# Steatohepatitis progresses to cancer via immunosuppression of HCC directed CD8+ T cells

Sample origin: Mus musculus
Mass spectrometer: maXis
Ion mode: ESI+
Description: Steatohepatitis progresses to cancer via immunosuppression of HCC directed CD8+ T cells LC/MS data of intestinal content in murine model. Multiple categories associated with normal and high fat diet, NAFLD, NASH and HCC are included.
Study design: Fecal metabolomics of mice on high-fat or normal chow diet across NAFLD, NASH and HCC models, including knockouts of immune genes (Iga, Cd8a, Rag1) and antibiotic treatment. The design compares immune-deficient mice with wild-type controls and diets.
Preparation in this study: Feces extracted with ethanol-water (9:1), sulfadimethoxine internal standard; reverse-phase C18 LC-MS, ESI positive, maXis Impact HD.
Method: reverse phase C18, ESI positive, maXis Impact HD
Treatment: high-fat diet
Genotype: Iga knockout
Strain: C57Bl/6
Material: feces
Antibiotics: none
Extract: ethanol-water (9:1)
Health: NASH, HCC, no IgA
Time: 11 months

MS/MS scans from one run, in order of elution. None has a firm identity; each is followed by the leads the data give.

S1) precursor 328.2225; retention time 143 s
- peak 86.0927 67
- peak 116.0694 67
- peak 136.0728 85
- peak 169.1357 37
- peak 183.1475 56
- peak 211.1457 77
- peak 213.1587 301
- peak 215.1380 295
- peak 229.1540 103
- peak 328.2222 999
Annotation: [M+H]+ of C16H29N3O4; a weak lead is Ile-Pro-Val, CCC(C)C(N)C(=O)N1CCCC1C(=O)NC(C(=O)O)C(C)C or something close to it. Confidence 0.51.
Structure candidates for C16H29N3O4 [M+H]+, most likely first: 14% Ile-Pro-Val, CCC(C)C(N)C(=O)N1CCCC1C(=O)NC(C(=O)O)C(C)C; 6% Leu-Pro-Val, CC(C)CC(N)C(=O)N1CCCC1C(=O)NC(C(=O)O)C(C)C; 3% Leu-Val-Pro, CC(C)CC(N)C(=O)NC(C(=O)N1CCCC1C(=O)O)C(C)C; 77% none of these
Peaks: 328.2222 C16H30N3O4+ precursor; 229.1540 C11H21N2O3+ loss of C5H9NO; 215.1380 C10H19N2O3+ loss of C6H11NO; 213.1587 C11H21N2O2+ loss of C5H9NO2; 211.1457 C11H19N2O2+ loss of C5H11NO2; 116.0694 C5H10NO2+

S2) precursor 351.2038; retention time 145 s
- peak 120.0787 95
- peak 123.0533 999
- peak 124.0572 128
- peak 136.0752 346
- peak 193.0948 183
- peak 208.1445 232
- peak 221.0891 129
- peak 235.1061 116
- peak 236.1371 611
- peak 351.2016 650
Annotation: Best ion formula, uncertain: C17H27N4O4+. A better scan would help confirm this. Confidence 0.72.
Peaks: 351.2016 C17H27N4O4+ precursor; 235.1061 C12H15N2O3+ loss of C5H12N2O; 208.1445 C11H18N3O+ loss of C6H9NO3; 136.0752 C8H10NO+

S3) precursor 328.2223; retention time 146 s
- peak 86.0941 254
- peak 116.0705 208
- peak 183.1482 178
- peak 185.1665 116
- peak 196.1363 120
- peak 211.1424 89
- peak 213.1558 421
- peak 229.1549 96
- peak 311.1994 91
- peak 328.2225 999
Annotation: C16H30N3O4+; most likely C16H29N3O4 as [M+H]+. No structure assigned.

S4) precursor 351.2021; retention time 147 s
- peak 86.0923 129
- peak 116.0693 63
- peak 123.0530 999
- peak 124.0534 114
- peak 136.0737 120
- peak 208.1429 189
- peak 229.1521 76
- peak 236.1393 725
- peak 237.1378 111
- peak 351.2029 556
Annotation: Best ion formula, uncertain: C17H27N4O4+. Confidence 0.54.
Peaks: 351.2029 C17H27N4O4+ precursor; 237.1378 C16H17N2+ loss of CH10N2O4; 236.1393 C12H18N3O2+ loss of C5H9NO2; 208.1429 C11H18N3O+ loss of C6H9NO3

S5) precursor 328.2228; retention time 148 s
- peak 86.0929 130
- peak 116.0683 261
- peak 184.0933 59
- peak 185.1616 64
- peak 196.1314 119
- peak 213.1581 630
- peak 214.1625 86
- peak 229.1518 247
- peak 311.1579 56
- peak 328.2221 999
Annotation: Composition C16H30N3O4+; not identified further. A better scan would help confirm this.

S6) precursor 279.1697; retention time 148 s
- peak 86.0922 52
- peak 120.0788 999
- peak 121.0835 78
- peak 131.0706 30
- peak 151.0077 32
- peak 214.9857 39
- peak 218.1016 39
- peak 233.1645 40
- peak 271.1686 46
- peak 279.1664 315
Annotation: [M+H]+ of C15H22N2O3; a weak lead is Phenylalanylisoleucine, CCC(C)C(NC(=O)C(N)Cc1ccccc1)C(=O)O or something close to it. Likely class: Carboxylic acids and derivatives. Confidence 0.58.
Structure candidates for C15H22N2O3 [M+H]+, most likely first: 8% H-Phe-Leu-OH, CC(C)CC(NC(=O)C(N)Cc1ccccc1)C(=O)O; 7% Phenylalanylisoleucine, CCC(C)C(NC(=O)C(N)Cc1ccccc1)C(=O)O; 85% none of these

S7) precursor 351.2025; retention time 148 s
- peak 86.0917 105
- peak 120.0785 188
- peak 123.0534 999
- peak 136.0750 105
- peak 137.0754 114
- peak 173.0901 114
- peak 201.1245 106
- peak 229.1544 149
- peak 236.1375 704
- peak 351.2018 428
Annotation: Best ion formula, uncertain: C17H27N4O4+. Confidence 0.59.
Peaks: 351.2018 C17H27N4O4+ precursor; 236.1375 C12H18N3O2+ loss of C5H9NO2; 229.1544 C11H21N2O3+ loss of C6H6N2O; 201.1245 C9H17N2O3+ loss of C8H10N2O; 136.0750 C8H10NO+

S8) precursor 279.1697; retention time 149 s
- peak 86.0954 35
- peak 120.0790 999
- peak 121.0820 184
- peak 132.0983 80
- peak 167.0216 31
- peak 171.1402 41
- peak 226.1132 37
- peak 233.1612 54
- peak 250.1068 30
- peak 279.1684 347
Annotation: [M+H]+ of C15H22N2O3; a weak lead is H-Ile-Phe, CCC(C)C(N)C(=O)NC(Cc1ccccc1)C(=O)O or something close to it. Likely class: Carboxylic acids and derivatives. A better scan would help confirm this. Confidence 0.69.
Structure candidates for C15H22N2O3 [M+H]+, most likely first: 26% H-Ile-Phe, CCC(C)C(N)C(=O)NC(Cc1ccccc1)C(=O)O; 16% H-Leu-Phe-OH, CC(C)CC(N)C(=O)NC(Cc1ccccc1)C(=O)O; 58% none of these

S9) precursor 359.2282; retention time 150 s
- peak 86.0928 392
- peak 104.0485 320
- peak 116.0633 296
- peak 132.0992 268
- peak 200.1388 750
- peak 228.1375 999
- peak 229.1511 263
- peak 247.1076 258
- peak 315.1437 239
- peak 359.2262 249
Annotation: Best ion formula, uncertain: C16H31N4O5+.

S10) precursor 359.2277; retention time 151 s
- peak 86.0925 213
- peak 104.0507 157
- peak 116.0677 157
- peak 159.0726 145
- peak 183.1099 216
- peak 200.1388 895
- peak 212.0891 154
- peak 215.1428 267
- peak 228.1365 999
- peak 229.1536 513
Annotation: C16H31N4O5+; most likely C16H30N4O5 as [M+H]+. No structure assigned. A better scan would help confirm this. Confidence 0.90.
Peaks: 229.1536 C11H21N2O3+ loss of C5H10N2O2; 212.0891 C8H12N4O3+•; 200.1388 C9H18N3O2+ loss of C7H13NO3; 183.1099 C4H15N4O4+ loss of C12H16O

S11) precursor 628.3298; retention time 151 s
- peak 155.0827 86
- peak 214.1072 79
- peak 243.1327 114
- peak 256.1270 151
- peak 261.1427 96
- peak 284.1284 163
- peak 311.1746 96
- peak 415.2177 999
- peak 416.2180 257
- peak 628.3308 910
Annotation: C27H46N7O10+; most likely C27H45N7O10 as [M+H]+. No structure assigned. A better scan would help confirm this. Confidence 0.91.
Peaks: 628.3308 C27H46N7O10+ precursor; 416.2180 C22H30N3O5+; 311.1746 C19H23N2O2+; 284.1284 C17H18NO3+; 243.1327 C11H19N2O4+

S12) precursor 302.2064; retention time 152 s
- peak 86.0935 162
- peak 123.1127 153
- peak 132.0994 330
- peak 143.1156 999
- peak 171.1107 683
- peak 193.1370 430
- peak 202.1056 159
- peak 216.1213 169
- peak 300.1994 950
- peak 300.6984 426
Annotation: Best ion formula, uncertain: C14H28N3O4+. A better scan would help confirm this. Much of the strong signal is not assigned to this ion.

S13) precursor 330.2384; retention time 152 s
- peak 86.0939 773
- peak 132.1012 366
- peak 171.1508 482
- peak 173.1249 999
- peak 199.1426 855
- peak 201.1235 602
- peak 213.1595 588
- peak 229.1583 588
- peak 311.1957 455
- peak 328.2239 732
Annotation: Composition C16H32N3O4+; not identified further. A better scan would help confirm this.

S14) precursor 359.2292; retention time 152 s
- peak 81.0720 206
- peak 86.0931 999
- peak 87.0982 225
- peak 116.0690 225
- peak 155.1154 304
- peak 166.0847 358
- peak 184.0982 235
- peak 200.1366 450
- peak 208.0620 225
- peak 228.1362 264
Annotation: Composition C16H31N4O5+; not identified further. A better scan would help confirm this. Much of the strong signal is not assigned to this ion.

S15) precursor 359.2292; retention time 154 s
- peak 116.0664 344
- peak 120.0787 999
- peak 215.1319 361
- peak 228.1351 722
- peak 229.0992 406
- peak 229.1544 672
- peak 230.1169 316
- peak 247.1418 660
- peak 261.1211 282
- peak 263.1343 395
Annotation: C16H31N4O5+; most likely C16H30N4O5 as [M+H]+. No structure assigned. A better scan would help confirm this. Confidence 0.72.
Structure candidates for C16H30N4O5 [M+H]+, most likely first: 11% Asn-Ile-Ile, CCC(C)C(NC(=O)C(NC(=O)C(N)CC(N)=O)C(C)CC)C(=O)O; 11% Ile-Asn-Ile, CCC(C)C(N)C(=O)NC(CC(N)=O)C(=O)NC(C(=O)O)C(C)CC; 10% Leu-Asn-Ile, CCC(C)C(NC(=O)C(CC(N)=O)NC(=O)C(N)CC(C)C)C(=O)O; 5% Ile-Asn-Leu, CCC(C)C(N)C(=O)NC(CC(N)=O)C(=O)NC(CC(C)C)C(=O)O; 5% Leu-Asn-Leu, CC(C)CC(N)C(=O)NC(CC(N)=O)C(=O)NC(CC(C)C)C(=O)O; 58% none of these
Peaks: 263.1343 C9H19N4O5+ loss of C7H12; 261.1211 C9H17N4O5+ loss of C7H14; 230.1169 C14H16NO2+ loss of C2H15N3O3; 229.1544 C11H21N2O3+ loss of C5H10N2O2; 228.1351 C10H18N3O3+ loss of C6H13NO2; 215.1319 C14H17NO+•

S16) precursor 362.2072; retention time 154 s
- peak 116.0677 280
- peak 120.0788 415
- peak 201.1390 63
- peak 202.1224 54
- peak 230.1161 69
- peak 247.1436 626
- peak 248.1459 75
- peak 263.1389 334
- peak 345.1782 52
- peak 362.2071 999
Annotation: [M+H]+ of C19H27N3O4; a weak lead is Val-Phe-Pro, CC(C)C(N)C(=O)NC(Cc1ccccc1)C(=O)N1CCCC1C(=O)O or something close to it. Likely class: Carboxylic acids and derivatives. Confidence 0.52.
Peaks: 362.2071 C19H28N3O4+ precursor; 345.1782 C19H25N2O4+ loss of NH3; 263.1389 C14H19N2O3+ loss of C5H9NO; 247.1436 C14H19N2O2+ loss of C5H9NO2; 230.1161 C14H16NO2+ loss of C5H12N2O2; 202.1224 C13H16NO+ loss of C6H12N2O3; 201.1390 C13H17N2+ loss of C6H11NO4

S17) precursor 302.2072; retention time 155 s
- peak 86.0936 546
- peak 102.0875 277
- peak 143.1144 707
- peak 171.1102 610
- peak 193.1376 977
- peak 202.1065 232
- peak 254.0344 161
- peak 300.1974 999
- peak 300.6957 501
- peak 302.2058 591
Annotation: Composition C14H28N3O4+; not identified further. A better scan would help confirm this. Much of the strong signal is not assigned to this ion.

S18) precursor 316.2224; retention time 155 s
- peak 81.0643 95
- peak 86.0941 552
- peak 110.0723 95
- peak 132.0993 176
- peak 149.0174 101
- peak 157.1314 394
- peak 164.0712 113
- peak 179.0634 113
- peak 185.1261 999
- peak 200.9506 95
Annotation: Best ion formula, uncertain: C15H30N3O4+. A better scan would help confirm this. Much of the strong signal is not assigned to this ion.

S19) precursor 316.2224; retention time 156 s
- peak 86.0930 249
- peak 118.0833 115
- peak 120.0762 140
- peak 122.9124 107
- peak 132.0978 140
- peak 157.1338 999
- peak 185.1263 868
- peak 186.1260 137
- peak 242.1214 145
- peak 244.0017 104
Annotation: C15H30N3O4+; most likely C15H29N3O4 as [M+H]+. No structure assigned. Much of the strong signal is not assigned to this ion.

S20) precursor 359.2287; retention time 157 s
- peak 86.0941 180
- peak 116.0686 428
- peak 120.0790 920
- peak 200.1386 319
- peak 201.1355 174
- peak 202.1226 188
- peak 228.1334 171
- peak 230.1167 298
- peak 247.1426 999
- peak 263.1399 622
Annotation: Best ion formula, uncertain: C16H31N4O5+. Confidence 0.59.
Peaks: 263.1399 C14H19N2O3+ loss of C2H12N2O2; 247.1426 C14H19N2O2+ loss of C2H12N2O3; 230.1167 C14H16NO2+ loss of C2H15N3O3; 228.1334 C10H18N3O3+ loss of C6H13NO2; 202.1226 C13H16NO+ loss of C3H15N3O4; 201.1355 C8H17N4O2+ loss of C8H14O3; 200.1386 C9H18N3O2+ loss of C7H13NO3

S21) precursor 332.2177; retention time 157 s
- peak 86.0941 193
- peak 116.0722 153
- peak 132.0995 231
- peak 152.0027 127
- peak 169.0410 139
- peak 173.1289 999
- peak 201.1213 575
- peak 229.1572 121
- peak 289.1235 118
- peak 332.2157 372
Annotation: Best ion formula, uncertain: C15H30N3O5+.

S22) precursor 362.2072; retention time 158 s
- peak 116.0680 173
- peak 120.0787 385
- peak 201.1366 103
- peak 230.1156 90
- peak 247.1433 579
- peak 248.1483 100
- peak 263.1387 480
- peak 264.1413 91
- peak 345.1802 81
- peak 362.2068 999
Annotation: [M+H]+ of C19H27N3O4; a weak lead is Val-Phe-Pro, CC(C)C(N)C(=O)NC(Cc1ccccc1)C(=O)N1CCCC1C(=O)O or something close to it. Likely class: Carboxylic acids and derivatives. Confidence 0.52.
Peaks: 362.2068 C19H28N3O4+ precursor; 345.1802 C19H25N2O4+ loss of NH3; 263.1387 C14H19N2O3+ loss of C5H9NO; 247.1433 C14H19N2O2+ loss of C5H9NO2

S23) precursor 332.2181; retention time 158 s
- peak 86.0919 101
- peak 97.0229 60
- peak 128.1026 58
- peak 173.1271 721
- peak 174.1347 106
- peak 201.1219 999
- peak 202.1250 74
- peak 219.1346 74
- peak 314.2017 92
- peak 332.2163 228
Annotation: C15H30N3O5+; most likely C15H29N3O5 as [M+H]+. No structure assigned. A better scan would help confirm this. Confidence 0.91.
Peaks: 332.2163 C15H30N3O5+ precursor; 219.1346 C9H19N2O4+ loss of C6H11NO; 201.1219 C9H17N2O3+ loss of C6H13NO2; 173.1271 C8H17N2O2+ loss of C7H13NO3

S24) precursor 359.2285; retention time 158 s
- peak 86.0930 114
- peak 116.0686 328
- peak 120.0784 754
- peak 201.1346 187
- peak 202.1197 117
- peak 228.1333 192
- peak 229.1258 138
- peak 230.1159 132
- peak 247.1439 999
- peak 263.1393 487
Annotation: Best ion formula, uncertain: C16H31N4O5+. Confidence 0.59.
Peaks: 263.1393 C14H19N2O3+ loss of C2H12N2O2; 247.1439 C14H19N2O2+ loss of C2H12N2O3; 230.1159 C14H16NO2+ loss of C2H15N3O3; 228.1333 C10H18N3O3+ loss of C6H13NO2; 201.1346 C8H17N4O2+ loss of C8H14O3

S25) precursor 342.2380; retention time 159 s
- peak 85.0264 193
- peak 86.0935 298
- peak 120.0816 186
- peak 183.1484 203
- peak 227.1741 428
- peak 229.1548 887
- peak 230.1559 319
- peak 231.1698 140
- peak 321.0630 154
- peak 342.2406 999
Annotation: C17H32N3O4+; most likely C17H31N3O4 as [M+H]+. No structure assigned. A better scan would help confirm this. Confidence 0.75.
Structure candidates for C17H31N3O4 [M+H]+, most likely first: 11% Ile-Ile-Pro, CCC(C)C(N)C(=O)NC(C(=O)N1CCCC1C(=O)O)C(C)CC; 11% Ile-Leu-Pro, CCC(C)C(N)C(=O)NC(CC(C)C)C(=O)N1CCCC1C(=O)O; 9% Leu-Leu-Pro, CC(C)CC(N)C(=O)NC(CC(C)C)C(=O)N1CCCC1C(=O)O; 8% diprotin A, CCC(C)C(N)C(=O)N1CCCC1C(=O)NC(C(=O)O)C(C)CC; 61% none of these
Peaks: 342.2406 C17H32N3O4+ precursor; 231.1698 C11H23N2O3+ loss of C6H9NO; 229.1548 C11H21N2O3+ loss of C6H11NO; 227.1741 C12H23N2O2+ loss of C5H9NO2; 183.1484 C10H19N2O+ loss of C7H13NO3; 120.0816 C8H10N+

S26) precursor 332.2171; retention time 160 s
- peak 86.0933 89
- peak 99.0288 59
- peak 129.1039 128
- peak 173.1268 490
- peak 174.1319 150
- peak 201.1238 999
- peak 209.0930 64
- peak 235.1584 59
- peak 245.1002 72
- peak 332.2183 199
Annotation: Best ion formula, uncertain: C15H30N3O5+. Confidence 0.59.
Structure candidates for C15H29N3O5 [M+H]+, most likely first: 14% Ser-Ile-Ile, CCC(C)C(NC(=O)C(NC(=O)C(N)CO)C(C)CC)C(=O)O; 8% Ser-Ile-Leu, CCC(C)C(NC(=O)C(N)CO)C(=O)NC(CC(C)C)C(=O)O; 8% Thr-Val-Leu, CC(C)CC(NC(=O)C(NC(=O)C(N)C(C)O)C(C)C)C(=O)O; 7% Ser-Leu-Ile, CCC(C)C(NC(=O)C(CC(C)C)NC(=O)C(N)CO)C(=O)O; 7% Ser-Leu-Leu, CC(C)CC(NC(=O)C(CC(C)C)NC(=O)C(N)CO)C(=O)O; 56% none of these
Peaks: 332.2183 C15H30N3O5+ precursor; 201.1238 C9H17N2O3+ loss of C6H13NO2

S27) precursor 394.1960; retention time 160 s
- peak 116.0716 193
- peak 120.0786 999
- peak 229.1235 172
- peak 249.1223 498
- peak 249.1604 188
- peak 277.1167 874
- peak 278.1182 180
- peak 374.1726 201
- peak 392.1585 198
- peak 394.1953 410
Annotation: [M+H]+ of C19H27N3O6; a weak lead is Phe-Glu-Val, CC(C)C(NC(=O)C(CCC(=O)O)NC(=O)C(N)Cc1ccccc1)C(=O)O or something close to it. Confidence 0.64.
Structure candidates for C19H27N3O6 [M+H]+, most likely first: 64% Phe-Glu-Val, CC(C)C(NC(=O)C(CCC(=O)O)NC(=O)C(N)Cc1ccccc1)C(=O)O; 6% Glu-Val-Phe, CC(C)C(NC(=O)C(N)CCC(=O)O)C(=O)NC(Cc1ccccc1)C(=O)O; 4% Glu-Phe-Val, CC(C)C(NC(=O)C(Cc1ccccc1)NC(=O)C(N)CCC(=O)O)C(=O)O; 26% none of these
Peaks: 394.1953 C19H28N3O6+ precursor; 277.1167 C14H17N2O4+ loss of C5H11NO2; 249.1604 C14H21N2O2+ loss of C5H7NO4; 249.1223 C13H17N2O3+ loss of C6H11NO3; 229.1235 C15H17O2+ loss of C4H11N3O4; 116.0716 C5H10NO2+

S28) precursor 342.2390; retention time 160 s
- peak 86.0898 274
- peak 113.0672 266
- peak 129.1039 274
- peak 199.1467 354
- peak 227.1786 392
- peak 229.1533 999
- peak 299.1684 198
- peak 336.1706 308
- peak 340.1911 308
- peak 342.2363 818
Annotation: Composition C17H32N3O4+; not identified further. A better scan would help confirm this. Much of the strong signal is not assigned to this ion.

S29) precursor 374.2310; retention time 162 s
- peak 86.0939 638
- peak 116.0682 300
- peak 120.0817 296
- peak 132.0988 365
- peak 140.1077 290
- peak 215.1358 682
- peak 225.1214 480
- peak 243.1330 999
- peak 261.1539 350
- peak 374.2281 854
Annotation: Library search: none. No confident formula. Fragments with one fitting formula: 140.1077 C8H14NO+, 120.0817 C8H10N+.

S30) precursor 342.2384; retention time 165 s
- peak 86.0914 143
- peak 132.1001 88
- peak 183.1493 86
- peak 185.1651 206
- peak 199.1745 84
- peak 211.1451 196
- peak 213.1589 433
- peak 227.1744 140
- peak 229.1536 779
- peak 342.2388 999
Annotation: C17H32N3O4+; most likely C17H31N3O4 as [M+H]+. No structure assigned. Confidence 0.89.
Structure candidates for C17H31N3O4 [M+H]+, most likely first: 30% diprotin A, CCC(C)C(N)C(=O)N1CCCC1C(=O)NC(C(=O)O)C(C)CC; 6% Leu-Pro-Ile, CCC(C)C(NC(=O)C1CCCN1C(=O)C(N)CC(C)C)C(=O)O; 4% Ile-Pro-Leu, CCC(C)C(N)C(=O)N1CCCC1C(=O)NC(CC(C)C)C(=O)O; 4% CCC(C)C(N)C(=O)N1CCCC1C(=O)NC(C(=O)OC)C(C)C (in silico); 56% none of these
Peaks: 342.2388 C17H32N3O4+ precursor; 229.1536 C11H21N2O3+ loss of C6H11NO; 227.1744 C12H23N2O2+ loss of C5H9NO2; 213.1589 C11H21N2O2+ loss of C6H11NO2; 211.1451 C11H19N2O2+ loss of C6H13NO2; 185.1651 C10H21N2O+ loss of C7H11NO3; 183.1493 C10H19N2O+ loss of C7H13NO3

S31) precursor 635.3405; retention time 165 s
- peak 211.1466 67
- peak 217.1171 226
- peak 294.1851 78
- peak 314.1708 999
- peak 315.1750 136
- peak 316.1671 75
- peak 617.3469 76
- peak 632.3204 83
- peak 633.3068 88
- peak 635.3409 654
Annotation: Best ion formula, uncertain: C30H47N6O9+. A better scan would help confirm this. Confidence 0.73.
Peaks: 635.3409 C30H47N6O9+ precursor; 314.1708 C14H24N3O5+; 294.1851 C20H24NO+; 217.1171 C9H17N2O4+; 211.1466 C16H19+

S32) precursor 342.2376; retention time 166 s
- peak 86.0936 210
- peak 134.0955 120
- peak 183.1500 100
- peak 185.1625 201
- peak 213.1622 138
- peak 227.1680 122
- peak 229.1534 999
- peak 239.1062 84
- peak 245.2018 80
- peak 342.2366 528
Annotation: C17H32N3O4+; most likely C17H31N3O4 as [M+H]+. No structure assigned. Likely class: Carboxylic acids and derivatives. Confidence 0.83.
Structure candidates for C17H31N3O4 [M+H]+, most likely first: 15% diprotin A, CCC(C)C(N)C(=O)N1CCCC1C(=O)NC(C(=O)O)C(C)CC; 3% Leu-Pro-Ile, CCC(C)C(NC(=O)C1CCCN1C(=O)C(N)CC(C)C)C(=O)O; 82% none of these
Peaks: 342.2366 C17H32N3O4+ precursor; 245.2018 C16H25N2+ loss of CH7NO4; 229.1534 C11H21N2O3+ loss of C6H11NO; 227.1680 C16H21N+•; 213.1622 C16H21+ loss of CH11N3O4; 183.1500 C10H19N2O+ loss of C7H13NO3; 134.0955 C9H12N+

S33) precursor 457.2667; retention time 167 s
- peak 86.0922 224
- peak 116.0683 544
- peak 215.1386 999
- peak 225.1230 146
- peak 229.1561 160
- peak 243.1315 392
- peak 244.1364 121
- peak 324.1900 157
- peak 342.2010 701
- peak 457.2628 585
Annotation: Best ion formula, uncertain: C21H37N4O7+. A better scan would help confirm this. Confidence 0.67.
Peaks: 457.2628 C21H37N4O7+ precursor; 342.2010 C16H28N3O5+ loss of C5H9NO2; 324.1900 C16H26N3O4+ loss of C5H11NO3; 243.1315 C6H19N4O6+; 229.1561 C11H21N2O3+; 225.1230 C11H17N2O3+; 215.1386 C10H19N2O3+

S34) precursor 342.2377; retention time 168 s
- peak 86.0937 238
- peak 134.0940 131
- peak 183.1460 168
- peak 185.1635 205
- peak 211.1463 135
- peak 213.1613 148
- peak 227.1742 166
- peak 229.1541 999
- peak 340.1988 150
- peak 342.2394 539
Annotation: C17H32N3O4+; most likely C17H31N3O4 as [M+H]+. No structure assigned. Likely class: Carboxylic acids and derivatives. Confidence 0.83.
Structure candidates for C17H31N3O4 [M+H]+, most likely first: 20% diprotin A, CCC(C)C(N)C(=O)N1CCCC1C(=O)NC(C(=O)O)C(C)CC; 5% Leu-Pro-Ile, CCC(C)C(NC(=O)C1CCCN1C(=O)C(N)CC(C)C)C(=O)O; 3% Ile-Pro-Leu, CCC(C)C(N)C(=O)N1CCCC1C(=O)NC(CC(C)C)C(=O)O; 72% none of these
Peaks: 342.2394 C17H32N3O4+ precursor; 229.1541 C11H21N2O3+ loss of C6H11NO; 227.1742 C12H23N2O2+ loss of C5H9NO2; 213.1613 C11H21N2O2+ loss of C6H11NO2; 185.1635 C10H21N2O+ loss of C7H11NO3
